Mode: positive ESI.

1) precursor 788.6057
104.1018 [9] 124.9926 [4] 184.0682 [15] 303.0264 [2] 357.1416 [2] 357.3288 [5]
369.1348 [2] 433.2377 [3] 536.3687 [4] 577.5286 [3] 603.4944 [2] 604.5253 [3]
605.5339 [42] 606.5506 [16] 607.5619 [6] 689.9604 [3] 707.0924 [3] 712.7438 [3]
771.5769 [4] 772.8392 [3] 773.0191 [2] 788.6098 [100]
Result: Best ion formula, uncertain: C44H85NO8P+. The selected precursor is its M+2 isotope peak. tR 1267 s.

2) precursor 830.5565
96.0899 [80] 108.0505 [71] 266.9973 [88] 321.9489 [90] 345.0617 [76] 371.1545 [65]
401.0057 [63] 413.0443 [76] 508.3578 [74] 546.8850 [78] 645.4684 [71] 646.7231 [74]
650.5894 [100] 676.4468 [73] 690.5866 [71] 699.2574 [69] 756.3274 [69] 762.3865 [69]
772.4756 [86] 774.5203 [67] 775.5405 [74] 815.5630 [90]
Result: Best ion formula, uncertain: C46H82NNaO8P+. This ion alone may not settle the call. tR 1293 s.

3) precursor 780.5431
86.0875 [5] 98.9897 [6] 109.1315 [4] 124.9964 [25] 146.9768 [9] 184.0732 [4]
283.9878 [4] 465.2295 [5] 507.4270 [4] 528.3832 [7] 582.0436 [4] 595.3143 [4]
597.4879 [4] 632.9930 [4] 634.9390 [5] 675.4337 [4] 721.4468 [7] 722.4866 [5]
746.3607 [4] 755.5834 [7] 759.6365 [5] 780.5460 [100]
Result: Best ion formula, uncertain: C42H80NNaO8P+. This ion alone may not settle the call. tR 1193 s.

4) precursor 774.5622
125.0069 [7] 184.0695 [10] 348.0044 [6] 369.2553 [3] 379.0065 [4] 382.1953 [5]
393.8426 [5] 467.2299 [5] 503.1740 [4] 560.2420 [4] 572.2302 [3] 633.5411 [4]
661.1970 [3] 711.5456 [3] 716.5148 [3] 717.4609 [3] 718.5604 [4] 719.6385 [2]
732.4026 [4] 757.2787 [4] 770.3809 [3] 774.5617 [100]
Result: Best ion formula, uncertain: C42H81NO9P+. tR 1328 s.

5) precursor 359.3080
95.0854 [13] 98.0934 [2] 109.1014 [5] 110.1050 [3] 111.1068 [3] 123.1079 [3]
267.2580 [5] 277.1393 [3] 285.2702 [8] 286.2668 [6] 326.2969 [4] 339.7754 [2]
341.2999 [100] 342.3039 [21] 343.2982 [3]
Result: Neutral losses: H2O to 341.2999. By mass alone: 95.0854 C7H11+. No formula scored well. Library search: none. tR 1259 s.

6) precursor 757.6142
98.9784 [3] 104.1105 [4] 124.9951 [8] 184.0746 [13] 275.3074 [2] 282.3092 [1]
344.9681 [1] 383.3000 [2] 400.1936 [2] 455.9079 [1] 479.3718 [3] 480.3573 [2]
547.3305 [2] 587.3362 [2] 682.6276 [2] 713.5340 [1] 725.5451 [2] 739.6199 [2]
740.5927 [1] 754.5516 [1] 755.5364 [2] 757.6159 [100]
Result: C43H86N2O6P+; most likely C43H85N2O6P as [M+H]+. No structure assigned. tR 1343 s.

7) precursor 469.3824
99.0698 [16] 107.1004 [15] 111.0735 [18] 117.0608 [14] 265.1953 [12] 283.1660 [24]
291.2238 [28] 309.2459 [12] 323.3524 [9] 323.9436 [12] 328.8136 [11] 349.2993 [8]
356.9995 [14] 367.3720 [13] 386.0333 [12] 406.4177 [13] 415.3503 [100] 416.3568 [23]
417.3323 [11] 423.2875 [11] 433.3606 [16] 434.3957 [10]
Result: Neutral losses: 2 H2O to 433.3606, 3 H2O to 415.3503. No formula scored well. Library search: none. tR 1232 s.

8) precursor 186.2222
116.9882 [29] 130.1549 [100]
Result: Best ion formula, uncertain: C12H28N+. Some main peaks are unassigned, so the spectrum may be mixed. tR 1145 s.

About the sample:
Sample origin: Homo sapiens
Acquired on: micrOTOF-Q II
Study design: Hospitalized patients with moderate or severe COVID-19 were enrolled in a randomized trial of chloroquine plus placebo versus chloroquine plus colchicine. Blood samples were profiled by LC-MS metabolomics to describe the clinical profile and systemic inflammation.
Clinical group: COVID-19 (SARS-CoV-2), hospitalized
Extract: acetonitrile-methanol (1:1)
Method: reverse phase C18, ESI positive, micrOTOF-Q II
Material: blood
Study: Randomized clinical trial for the treatment of moderate to severe cases of the disease caused by the new coronavirus-2019 with chloroquine and placebo versus chloroquine and colchicine
